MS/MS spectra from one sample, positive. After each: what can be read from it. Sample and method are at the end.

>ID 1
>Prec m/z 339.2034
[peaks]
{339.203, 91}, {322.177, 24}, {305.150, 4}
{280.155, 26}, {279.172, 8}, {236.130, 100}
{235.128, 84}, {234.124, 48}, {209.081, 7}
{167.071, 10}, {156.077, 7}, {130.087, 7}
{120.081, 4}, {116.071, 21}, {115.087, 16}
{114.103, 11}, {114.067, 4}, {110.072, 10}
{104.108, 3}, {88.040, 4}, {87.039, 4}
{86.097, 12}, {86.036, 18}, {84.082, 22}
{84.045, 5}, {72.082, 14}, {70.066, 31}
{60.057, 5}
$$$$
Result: Likely formula C16H26N4O4 ([M+H]+, ion C16H27N4O4+). RT = 8.3 min.
Peaks: 70.066 C4H8N+; 72.082 C4H10N+; 84.045 C4H6NO+; 84.082 C5H10N+; 86.097 C5H12N+; 88.040 C3H6NO2+; 110.072 C5H8N3+; 114.067 C4H8N3O+; 114.103 C5H12N3+; 115.087 C5H11N2O+; 116.071 C5H10NO2+; 120.081 C8H10N+; 130.087 C6H12NO2+; 156.077 C6H10N3O2+ (C10H17NO2 lost); 167.071 C9H11O3+ (C7H16N4O lost); 209.081 C11H13O4+ (C5H14N4 lost); 234.124 C12H16N3O2+ (C4H11NO2 lost); 236.130 C13H18NO3+ (C3H9N3O lost); 279.172 C15H23N2O3+ (CH4N2O lost); 280.155 C15H22NO4+ (CH5N3 lost); 322.177 C16H24N3O4+ (NH3 lost); 339.203 C16H27N4O4+ (precursor)

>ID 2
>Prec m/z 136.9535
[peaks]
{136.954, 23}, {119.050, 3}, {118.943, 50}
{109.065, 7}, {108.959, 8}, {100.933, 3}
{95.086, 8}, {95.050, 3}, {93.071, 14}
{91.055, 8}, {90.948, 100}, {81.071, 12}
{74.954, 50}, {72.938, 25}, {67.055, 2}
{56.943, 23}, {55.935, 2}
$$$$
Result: Reads as inorganic or metal-containing ion. RT = 8.3 min

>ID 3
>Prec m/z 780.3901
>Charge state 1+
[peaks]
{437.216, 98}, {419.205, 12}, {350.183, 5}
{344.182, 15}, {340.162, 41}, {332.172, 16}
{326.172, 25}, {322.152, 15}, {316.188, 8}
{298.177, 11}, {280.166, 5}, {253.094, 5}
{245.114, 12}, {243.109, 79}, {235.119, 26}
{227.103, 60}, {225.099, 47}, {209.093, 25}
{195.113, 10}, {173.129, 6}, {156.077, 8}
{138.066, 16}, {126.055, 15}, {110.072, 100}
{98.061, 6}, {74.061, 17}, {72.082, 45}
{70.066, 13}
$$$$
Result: Best ion formula, uncertain: C34H54N9O12+. RT = 8.3 min.
Candidates for C34H53N9O12 [M+H]+, with the chance of each: CC(=O)NC(C(=O)NC(C(=O)NC(C(=O)N1CCCC1C(=O)N1CCCC1C(=O)NC(Cc1cnc[nH]1)C(=O)NC(CO)C(=O)O)C(C)C)C(C)O)C(C)O (in silico), p=14%; something else, p=86%
Peaks: 70.066 C4H8N+; 72.082 C4H10N+; 74.061 C3H8NO+; 98.061 C5H8NO+; 110.072 C5H8N3+; 126.055 C6H8NO2+; 138.066 C6H8N3O+; 156.077 C6H10N3O2+; 173.129 C8H17N2O2+; 195.113 C10H15N2O2+; 209.093 C10H13N2O3+; 227.103 C10H15N2O4+; 280.166 C14H22N3O3+; 298.177 C14H24N3O4+; 316.188 C14H26N3O5+; 326.172 C15H24N3O5+

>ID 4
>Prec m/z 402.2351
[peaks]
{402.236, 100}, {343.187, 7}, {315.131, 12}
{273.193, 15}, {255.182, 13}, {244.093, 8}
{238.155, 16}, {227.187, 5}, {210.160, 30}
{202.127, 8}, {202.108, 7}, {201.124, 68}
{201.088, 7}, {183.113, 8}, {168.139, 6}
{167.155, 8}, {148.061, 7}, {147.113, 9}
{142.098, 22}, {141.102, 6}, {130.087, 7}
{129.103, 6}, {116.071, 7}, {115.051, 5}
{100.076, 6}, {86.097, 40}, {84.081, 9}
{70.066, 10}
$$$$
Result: Likely formula C17H31N5O6 ([M+H]+, ion C17H32N5O6+). A better scan would help confirm this. RT = 8.3 min.
Peaks: 70.066 C4H8N+; 84.081 C5H10N+; 86.097 C5H12N+; 100.076 C5H10NO+; 115.051 C4H7N2O2+; 116.071 C5H10NO2+; 129.103 C6H13N2O+; 130.087 C6H12NO2+; 141.102 C7H13N2O+; 142.098 C6H12N3O+; 147.113 C6H15N2O2+; 148.061 C5H10NO4+; 167.155 C10H19N2+; 168.139 C10H18NO+; 183.113 C9H15N2O2+; 201.088 C8H13N2O4+; 201.124 C9H17N2O3+; 202.108 C9H16NO4+; 210.160 C11H20N3O+ (C6H12N2O5 lost); 227.187 C11H23N4O+ (C6H9NO5 lost); 238.155 C12H20N3O2+ (C5H12N2O4 lost); 244.093 C9H14N3O5+ (C8H18N2O lost); 255.182 C12H23N4O2+ (C5H9NO4 lost); 273.193 C12H25N4O3+ (C5H7NO3 lost); 315.131 C12H19N4O6+ (C5H13N lost); 343.187 C16H27N2O6+ (CH5N3 lost); 402.236 C17H32N5O6+ (precursor)

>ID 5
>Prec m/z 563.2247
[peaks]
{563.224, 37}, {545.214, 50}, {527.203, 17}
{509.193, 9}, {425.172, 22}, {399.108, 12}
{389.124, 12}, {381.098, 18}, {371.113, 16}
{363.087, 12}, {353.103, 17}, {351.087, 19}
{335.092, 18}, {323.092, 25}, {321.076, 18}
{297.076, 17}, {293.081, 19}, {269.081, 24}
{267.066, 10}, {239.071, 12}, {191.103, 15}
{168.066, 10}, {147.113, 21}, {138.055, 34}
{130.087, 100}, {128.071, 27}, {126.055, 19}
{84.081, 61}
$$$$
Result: Best ion formula, uncertain: C27H35N2O11+. A better scan would help confirm this. RT = 8.3 min.
Peaks: 84.081 C5H10N+; 126.055 C6H8NO2+; 128.071 C6H10NO2+; 130.087 C6H12NO2+; 138.055 C7H8NO2+; 147.113 C6H15N2O2+; 168.066 C8H10NO3+; 191.103 C7H15N2O4+; 239.071 C15H11O3+; 267.066 C16H11O4+; 269.081 C16H13O4+; 293.081 C18H13O4+; 297.076 C17H13O5+; 323.092 C19H15O5+; 353.103 C20H17O6+; 371.113 C20H19O7+ (C7H16N2O4 lost); 389.124 C20H21O8+ (C7H14N2O3 lost); 399.108 C21H19O8+ (C6H16N2O3 lost); 425.172 C23H25N2O6+ (C4H10O5 lost); 509.193 C27H29N2O8+ (3 H2O lost); 527.203 C27H31N2O9+ (2 H2O lost); 545.214 C27H33N2O10+ (H2O lost); 563.224 C27H35N2O11+ (precursor)

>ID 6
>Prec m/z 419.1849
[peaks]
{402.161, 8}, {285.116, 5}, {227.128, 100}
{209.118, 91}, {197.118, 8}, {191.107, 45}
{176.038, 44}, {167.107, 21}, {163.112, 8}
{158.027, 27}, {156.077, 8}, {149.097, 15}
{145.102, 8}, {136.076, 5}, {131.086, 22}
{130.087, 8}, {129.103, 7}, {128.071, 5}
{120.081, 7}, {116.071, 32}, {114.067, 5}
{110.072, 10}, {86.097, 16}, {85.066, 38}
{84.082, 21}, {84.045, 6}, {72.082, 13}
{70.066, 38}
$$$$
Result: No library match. Tentative formulas, best first: C18H31N2O7S+ (97% of fragment height). If right, neutral C18H30N2O7S, [M+H]+. Assuming C18H31N2O7S+: fragment formulas: 402.161 C18H28NO7S+, 285.116 C14H21O4S+, 227.128 C12H19O4+, 209.118 C12H17O3+, 197.118 C11H17O3+, 191.107 C12H15O2+, 176.038 C6H10NO3S+, 167.107 C10H15O2+, 163.112 C11H15O+, 158.027 C6H8NO2S+, 149.097 C10H13O+, 145.102 C11H13+, 136.076 C8H10NO+, 131.086 C10H11+, 130.087 C6H12NO2+, 129.103 C6H13N2O+, 128.071 C6H10NO2+, 120.081 C8H10N+, 116.071 C5H10NO2+, 86.097 C5H12N+, 85.066 C5H9O+, 84.082 C5H10N+, 84.045 C4H6NO+, 72.082 C4H10N+, 70.066 C4H8N+. RT = 8.3 min

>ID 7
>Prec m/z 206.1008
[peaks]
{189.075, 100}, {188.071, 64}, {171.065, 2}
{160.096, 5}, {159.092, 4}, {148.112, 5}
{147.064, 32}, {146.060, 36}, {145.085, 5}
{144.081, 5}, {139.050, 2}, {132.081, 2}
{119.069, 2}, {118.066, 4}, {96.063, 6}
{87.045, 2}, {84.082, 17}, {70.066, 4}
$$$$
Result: Composition C11H13N2O2+; not identified further. What was isolated is the M+1 isotope of that ion. RT = 8.4 min

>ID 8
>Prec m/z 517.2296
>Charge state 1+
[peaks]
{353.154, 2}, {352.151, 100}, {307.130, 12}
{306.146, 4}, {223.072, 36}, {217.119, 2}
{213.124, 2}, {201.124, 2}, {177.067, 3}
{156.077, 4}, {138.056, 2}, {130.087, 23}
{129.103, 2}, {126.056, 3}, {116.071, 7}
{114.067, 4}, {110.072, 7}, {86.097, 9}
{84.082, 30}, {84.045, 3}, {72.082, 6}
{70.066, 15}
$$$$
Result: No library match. Formula: undetermined. Low-mass fragments fit 116.071 C5H10NO2+, 86.097 C5H12N+, 84.082 C5H10N+, 72.082 C4H10N+, 70.066 C4H8N+. Often a marker: 84.082 (lysine or pipecolate immonium), 70.066 (proline immonium); isomers are possible. RT = 8.4 min

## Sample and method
Source: Mus musculus
MS platform: Q-Exactive
Study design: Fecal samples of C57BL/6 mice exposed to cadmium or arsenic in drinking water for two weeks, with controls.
Time: 2 weeks exposure
Method: nanoLC Q-Exactive positive DDA
Medium: drinking water
Material: feces
Strain: C57BL/6
Study: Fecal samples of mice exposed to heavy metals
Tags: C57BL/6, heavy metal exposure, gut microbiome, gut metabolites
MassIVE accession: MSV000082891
